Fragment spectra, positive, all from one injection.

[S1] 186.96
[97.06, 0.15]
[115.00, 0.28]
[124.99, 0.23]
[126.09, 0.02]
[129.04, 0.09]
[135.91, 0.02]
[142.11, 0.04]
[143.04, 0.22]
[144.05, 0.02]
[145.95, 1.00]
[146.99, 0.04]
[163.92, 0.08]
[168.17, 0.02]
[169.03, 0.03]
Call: Likely inorganic or metal-containing ion. This scan alone may not settle the call. Observed at 1594 s. Collision energy 35.

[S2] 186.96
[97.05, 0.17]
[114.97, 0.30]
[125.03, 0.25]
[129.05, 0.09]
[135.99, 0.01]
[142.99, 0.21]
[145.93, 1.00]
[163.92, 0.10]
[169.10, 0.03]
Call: Likely inorganic or metal-containing ion. This scan alone may not settle the call. Observed at 1585 s. Collision energy 35.

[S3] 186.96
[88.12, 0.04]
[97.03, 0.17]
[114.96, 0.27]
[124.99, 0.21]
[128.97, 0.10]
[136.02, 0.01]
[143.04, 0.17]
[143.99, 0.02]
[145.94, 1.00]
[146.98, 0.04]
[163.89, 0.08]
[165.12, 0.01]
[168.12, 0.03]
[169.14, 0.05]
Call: Likely inorganic or metal-containing ion. This scan alone may not settle the call. Observed at 1587 s. Collision energy 35.

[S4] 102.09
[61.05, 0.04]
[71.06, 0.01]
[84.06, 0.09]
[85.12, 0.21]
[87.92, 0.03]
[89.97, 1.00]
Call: Best ion formula, uncertain: C5H12NO+. This scan alone may not settle the call. Observed at 1595 s. Collision energy 35.

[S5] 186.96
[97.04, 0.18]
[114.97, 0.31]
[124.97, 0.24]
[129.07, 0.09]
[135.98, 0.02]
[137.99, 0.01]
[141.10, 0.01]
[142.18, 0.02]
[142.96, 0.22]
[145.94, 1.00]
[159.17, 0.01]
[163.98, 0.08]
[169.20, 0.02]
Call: Likely inorganic or metal-containing ion. Observed at 1590 s. Collision energy 35.

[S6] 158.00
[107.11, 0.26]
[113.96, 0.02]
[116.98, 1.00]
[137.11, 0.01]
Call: Likely inorganic or metal-containing ion. Observed at 1596 s. Collision energy 35.

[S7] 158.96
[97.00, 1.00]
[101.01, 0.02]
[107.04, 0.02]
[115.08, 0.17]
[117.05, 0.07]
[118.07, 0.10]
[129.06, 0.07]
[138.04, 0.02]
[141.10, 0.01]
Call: Likely inorganic or metal-containing ion. This scan alone may not settle the call. Observed at 1595 s. Collision energy 35.

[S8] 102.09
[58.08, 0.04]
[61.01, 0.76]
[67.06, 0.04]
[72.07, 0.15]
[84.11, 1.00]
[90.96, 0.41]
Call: The ion is C5H12NO+. This scan alone may not settle the call. Observed at 1587 s. Collision energy 35.

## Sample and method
Listed for the study as a whole: Physcomitrium patens, blank sample
Instrument: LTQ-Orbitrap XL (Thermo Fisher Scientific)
This injection: strain: Gransden; organism: Physcomitrium patens; treatment: 18O treatment; tissue: gametophore
Data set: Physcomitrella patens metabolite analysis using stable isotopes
